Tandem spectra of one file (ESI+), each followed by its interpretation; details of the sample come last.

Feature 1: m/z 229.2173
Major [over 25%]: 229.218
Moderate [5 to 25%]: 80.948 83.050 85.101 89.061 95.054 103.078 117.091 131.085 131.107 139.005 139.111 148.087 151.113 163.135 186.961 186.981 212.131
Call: The ion is C14H29O2+. This scan alone may not settle the call. Elutes at 9.9 min.

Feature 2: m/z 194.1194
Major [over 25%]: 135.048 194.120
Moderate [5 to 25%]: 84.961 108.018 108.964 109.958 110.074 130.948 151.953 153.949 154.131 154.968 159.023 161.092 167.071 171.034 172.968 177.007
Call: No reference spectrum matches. Formula: undetermined. Elutes at 9.4 min.

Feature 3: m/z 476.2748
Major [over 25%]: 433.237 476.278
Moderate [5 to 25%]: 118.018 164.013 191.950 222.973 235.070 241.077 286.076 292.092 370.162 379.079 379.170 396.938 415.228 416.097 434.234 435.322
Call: Likely formula C21H44NO7P ([M+Na]+, ion C21H44NNaO7P+). Elutes at 8.3 min.

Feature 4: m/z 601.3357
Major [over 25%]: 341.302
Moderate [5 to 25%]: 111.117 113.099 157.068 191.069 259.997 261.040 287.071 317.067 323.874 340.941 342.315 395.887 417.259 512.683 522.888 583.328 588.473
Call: Assigned ions: 417.259 C18H42O8P+, 261.040 C13H9O6+, 191.069 C11H11O3+, 111.117 C8H15+. Best ion formula, uncertain: C27H54O12P+. Elutes at 9.1 min.

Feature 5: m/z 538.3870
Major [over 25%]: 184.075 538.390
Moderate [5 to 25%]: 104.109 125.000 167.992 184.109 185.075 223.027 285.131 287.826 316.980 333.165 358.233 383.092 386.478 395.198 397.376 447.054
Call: Tentatively the lipid LPC 19:0 (C27H56NO7P, [M+H]+). Estimated probability 0.57. Elutes at 9.4 min.

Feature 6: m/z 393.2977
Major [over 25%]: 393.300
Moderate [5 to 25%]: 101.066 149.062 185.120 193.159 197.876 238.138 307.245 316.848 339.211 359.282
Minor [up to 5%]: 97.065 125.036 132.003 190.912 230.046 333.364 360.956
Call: The ion is C22H42NaO4+. This ion alone may not settle the call. Elutes at 8.9 min.

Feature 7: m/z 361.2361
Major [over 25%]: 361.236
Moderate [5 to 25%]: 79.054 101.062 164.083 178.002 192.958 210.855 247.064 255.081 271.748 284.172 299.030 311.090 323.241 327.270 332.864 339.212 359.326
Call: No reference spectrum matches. Formula: undetermined. Elutes at 8.6 min.

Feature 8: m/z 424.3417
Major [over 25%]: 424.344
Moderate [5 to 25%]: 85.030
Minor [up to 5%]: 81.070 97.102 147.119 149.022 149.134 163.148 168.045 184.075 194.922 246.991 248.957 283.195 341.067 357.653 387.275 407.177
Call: The ion is C25H46NO4+. This scan alone may not settle the call. Elutes at 8.5 min.

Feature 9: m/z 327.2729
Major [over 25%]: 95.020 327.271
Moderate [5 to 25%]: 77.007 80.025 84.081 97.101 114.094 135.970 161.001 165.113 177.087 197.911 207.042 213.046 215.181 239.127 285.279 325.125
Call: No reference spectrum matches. Formula: undetermined. Elutes at 9.5 min.

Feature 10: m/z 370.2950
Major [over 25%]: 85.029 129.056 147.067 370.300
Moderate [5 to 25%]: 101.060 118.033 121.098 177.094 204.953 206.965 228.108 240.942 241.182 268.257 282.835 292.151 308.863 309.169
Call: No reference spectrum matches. Formula: undetermined. Elutes at 7.5 min.

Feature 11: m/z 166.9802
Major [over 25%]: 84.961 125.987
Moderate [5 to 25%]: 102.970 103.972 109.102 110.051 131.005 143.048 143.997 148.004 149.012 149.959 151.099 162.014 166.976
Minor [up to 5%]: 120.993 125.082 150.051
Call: Probably not a sample metabolite as such: iron adduct ion, FeC6H7O2+. Estimated probability 0.90. Elutes at 7.6 min.

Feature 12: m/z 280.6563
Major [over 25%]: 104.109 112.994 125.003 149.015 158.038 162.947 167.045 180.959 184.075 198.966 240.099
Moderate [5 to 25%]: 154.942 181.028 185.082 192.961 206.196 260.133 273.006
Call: Reads as inorganic or metal-containing ion. This scan alone may not settle the call. Estimated probability 0.73. Elutes at 8.6 min.

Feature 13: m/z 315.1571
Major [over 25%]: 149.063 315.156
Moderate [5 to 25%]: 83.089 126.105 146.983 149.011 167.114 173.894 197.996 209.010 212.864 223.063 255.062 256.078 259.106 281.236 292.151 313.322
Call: Best ion formula, uncertain: C17H24NaO4+. This ion alone may not settle the call. Some main peaks are unassigned, so the spectrum may be mixed. Elutes at 7.8 min.

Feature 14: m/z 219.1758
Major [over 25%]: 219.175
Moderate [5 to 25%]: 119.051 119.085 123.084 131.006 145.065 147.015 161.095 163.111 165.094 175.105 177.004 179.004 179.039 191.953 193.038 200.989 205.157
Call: Best ion formula, uncertain: C15H23O+. This scan alone may not settle the call. Elutes at 8.7 min.

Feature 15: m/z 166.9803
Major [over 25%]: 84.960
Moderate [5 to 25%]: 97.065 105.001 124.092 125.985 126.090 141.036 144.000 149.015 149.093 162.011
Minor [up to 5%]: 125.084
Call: Probably not a sample metabolite as such: iron adduct ion, FeC6H7O2+. This scan alone may not settle the call. Estimated probability 0.88. Elutes at 8.8 min.

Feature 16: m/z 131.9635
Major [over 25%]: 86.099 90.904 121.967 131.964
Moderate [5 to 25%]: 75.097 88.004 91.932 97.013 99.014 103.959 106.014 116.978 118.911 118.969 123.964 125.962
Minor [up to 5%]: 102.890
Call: Reads as inorganic or metal-containing ion. Estimated probability 0.80. Elutes at 9.5 min.

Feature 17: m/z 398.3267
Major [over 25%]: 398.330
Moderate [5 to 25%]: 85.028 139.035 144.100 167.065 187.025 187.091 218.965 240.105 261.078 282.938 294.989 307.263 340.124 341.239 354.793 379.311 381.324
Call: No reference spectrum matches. Formula: undetermined. Neutral losses: C3H9NO2 to 307.263. Elutes at 8.3 min.

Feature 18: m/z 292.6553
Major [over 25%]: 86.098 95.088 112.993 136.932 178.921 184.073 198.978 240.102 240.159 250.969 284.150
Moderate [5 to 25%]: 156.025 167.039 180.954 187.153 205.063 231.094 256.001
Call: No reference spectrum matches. Formula: undetermined. Elutes at 8.4 min.

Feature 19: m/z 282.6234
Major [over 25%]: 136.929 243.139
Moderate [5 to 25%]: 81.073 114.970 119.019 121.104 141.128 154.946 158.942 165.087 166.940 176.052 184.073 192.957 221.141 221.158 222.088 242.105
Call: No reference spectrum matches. Formula: undetermined. Elutes at 8.1 min.

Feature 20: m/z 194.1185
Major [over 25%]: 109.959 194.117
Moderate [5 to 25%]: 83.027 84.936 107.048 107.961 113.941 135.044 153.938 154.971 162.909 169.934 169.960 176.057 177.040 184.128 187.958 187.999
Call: Best ion formula, uncertain: C11H16NO2+. This scan alone may not settle the call. Elutes at 10.0 min.

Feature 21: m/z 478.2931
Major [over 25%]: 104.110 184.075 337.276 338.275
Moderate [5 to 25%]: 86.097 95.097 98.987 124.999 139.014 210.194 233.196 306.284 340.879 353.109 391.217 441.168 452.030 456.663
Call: Best ion formula, uncertain: C23H45NO7P+. Elutes at 8.0 min.

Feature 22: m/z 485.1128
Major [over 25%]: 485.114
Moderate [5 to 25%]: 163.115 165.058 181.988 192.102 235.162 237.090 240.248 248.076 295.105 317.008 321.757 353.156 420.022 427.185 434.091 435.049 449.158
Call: Best ion formula, uncertain: C23H21F3N2NaO3S+. This ion alone may not settle the call. Estimated probability 0.81. Elutes at 10.0 min.

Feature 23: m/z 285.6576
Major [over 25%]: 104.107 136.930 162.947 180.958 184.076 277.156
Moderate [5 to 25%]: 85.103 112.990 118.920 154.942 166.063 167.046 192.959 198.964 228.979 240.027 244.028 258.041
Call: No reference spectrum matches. Formula: undetermined. Elutes at 8.4 min.

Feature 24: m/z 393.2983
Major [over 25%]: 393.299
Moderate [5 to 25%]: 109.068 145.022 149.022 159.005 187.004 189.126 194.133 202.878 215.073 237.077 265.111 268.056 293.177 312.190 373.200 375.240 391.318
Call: The ion is C22H42NaO4+. This ion alone may not settle the call. Elutes at 10.1 min.

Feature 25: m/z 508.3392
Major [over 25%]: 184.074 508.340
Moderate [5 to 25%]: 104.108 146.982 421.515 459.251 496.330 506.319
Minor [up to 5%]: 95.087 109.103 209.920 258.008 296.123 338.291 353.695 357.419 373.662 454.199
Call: Probably LPC 17:1, C25H50NO7P, as [M+H]+. Estimated probability 0.75. Elutes at 8.2 min.

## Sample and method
Species: Mus musculus
Acquired on: maXis 4G
Preparation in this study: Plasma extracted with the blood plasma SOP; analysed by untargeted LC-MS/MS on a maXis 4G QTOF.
Sample metadata: group: germ-free mouse
Title: Nobel twin study blood plasma
